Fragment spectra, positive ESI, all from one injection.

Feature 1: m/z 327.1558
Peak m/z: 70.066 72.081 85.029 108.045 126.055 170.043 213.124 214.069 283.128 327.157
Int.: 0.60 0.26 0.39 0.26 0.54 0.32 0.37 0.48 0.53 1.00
Low-mass fragments fit 126.055 C6H8NO2+, 108.045 C6H6NO+, 85.029 C4H5O2+, 72.081 C4H10N+, 70.066 C4H8N+. Commonly read as 70.066 (proline immonium), though other structures fit. Formula candidates: C15H23N2O6+, score 0.21. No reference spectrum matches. Retention 1.0 min.

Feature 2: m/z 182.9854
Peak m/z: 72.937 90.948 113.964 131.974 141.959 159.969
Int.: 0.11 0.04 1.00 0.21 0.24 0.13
Likely inorganic or metal-containing ion. Estimated probability 0.80. Retention 1.0 min.

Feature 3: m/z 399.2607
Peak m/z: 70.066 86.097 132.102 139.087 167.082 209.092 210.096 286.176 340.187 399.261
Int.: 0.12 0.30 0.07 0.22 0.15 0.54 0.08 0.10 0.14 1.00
Losses from the precursor: C3H9N to 340.187. Formula candidates: C19H35N4O5+, score 0.62. The first would be C19H34N4O5 as [M+H]+. Assuming C19H35N4O5+: assigned ions: 340.187 C16H26N3O5+, 286.176 C13H24N3O4+, 209.092 C10H13N2O3+, 167.082 C8H11N2O2+, 139.087 C7H11N2O+, 132.102 C6H14NO2+, 86.097 C5H12N+, 70.066 C4H8N+. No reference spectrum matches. Retention 1.0 min.

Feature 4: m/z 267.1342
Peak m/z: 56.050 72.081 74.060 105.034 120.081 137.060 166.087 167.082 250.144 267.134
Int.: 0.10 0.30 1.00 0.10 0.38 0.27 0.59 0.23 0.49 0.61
Likely H-Thr-Phe-OH, CC(O)C(N)C(=O)NC(Cc1ccccc1)C(=O)O or a close isomer (C13H18N2O4, [M+H]+). Class: Carboxylic acids and derivatives. Estimated probability 0.79. Retention 1.0 min.
Structure candidates for C13H18N2O4 [M+H]+, most likely first: H-Thr-Phe-OH, CC(O)C(N)C(=O)NC(Cc1ccccc1)C(=O)O: 0.79 | none of these: 0.21
Annotated peaks: 267.134: C13H19N2O4+ precursor | 167.082: C8H11N2O2+ | 166.087: C9H12NO2+ | 137.060: C8H9O2+ | 120.081: C8H10N+ | 105.034: C7H5O+ | 74.060: C3H8NO+ | 72.081: C4H10N+ | 56.050: C3H6N+

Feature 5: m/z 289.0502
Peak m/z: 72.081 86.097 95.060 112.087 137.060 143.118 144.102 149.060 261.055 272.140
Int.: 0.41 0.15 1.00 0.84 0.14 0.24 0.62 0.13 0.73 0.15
Losses from the precursor: CO to 261.055. Low-mass fragments fit 95.060 C5H7N2+, 86.097 C5H12N+, 72.081 C4H10N+. Formula: undetermined. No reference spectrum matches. Retention 1.0 min.

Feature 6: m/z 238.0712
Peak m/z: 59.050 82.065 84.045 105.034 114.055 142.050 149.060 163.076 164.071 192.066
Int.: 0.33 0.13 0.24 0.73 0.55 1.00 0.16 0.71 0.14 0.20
Likely O=C(CN1C(=O)CCC1C(=O)O)c1ccco1 (C11H11NO5, [M+H]+). Class: Carboxylic acids and derivatives. Estimated probability 0.74. Retention 1.0 min.
Structure candidates for C11H11NO5 [M+H]+, most likely first: O=C(CN1C(=O)CCC1C(=O)O)c1ccco1: 0.74 | none of these: 0.26
Annotated peaks: 192.066: C10H10NO3+ | 164.071: C9H10NO2+ | 163.076: C10H11O2+ | 149.060: C9H9O2+ | 142.050: C6H8NO3+ (piece *CN1C(=O)CCC1C(=O)O) | 114.055: C5H8NO2+ | 105.034: C7H5O+ | 84.045: C4H6NO+ | 82.065: C5H8N+ | 59.050: C3H7O+

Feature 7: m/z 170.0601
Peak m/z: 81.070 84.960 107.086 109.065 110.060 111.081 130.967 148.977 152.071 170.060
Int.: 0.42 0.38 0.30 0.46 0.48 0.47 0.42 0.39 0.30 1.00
Ion formula C11H8NO+; adduct and structure open. This ion alone may not settle the call. Some main peaks are unassigned, so the spectrum may be mixed. Retention 1.0 min.

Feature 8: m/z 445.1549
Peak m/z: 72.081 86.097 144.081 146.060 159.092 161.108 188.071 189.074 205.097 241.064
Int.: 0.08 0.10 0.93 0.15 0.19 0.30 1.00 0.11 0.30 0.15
Formula candidates: C21H25N4O5S+, score 0.73. The first would be C21H24N4O5S as [M+H]+. Assuming C21H25N4O5S+: fragment formulas: 205.097 C11H13N2O2+, 188.071 C11H10NO2+, 161.108 C10H13N2+, 159.092 C10H11N2+, 146.060 C9H8NO+, 144.081 C10H10N+, 86.097 C5H12N+, 72.081 C4H10N+. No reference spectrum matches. Retention 1.0 min.

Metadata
Source: Mus musculus
Mass spectrometer: Q Exactive
Sample: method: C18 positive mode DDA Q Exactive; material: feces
Project: Maternal Infant Mouse Antibiotics
Keywords: antibiotics, milk
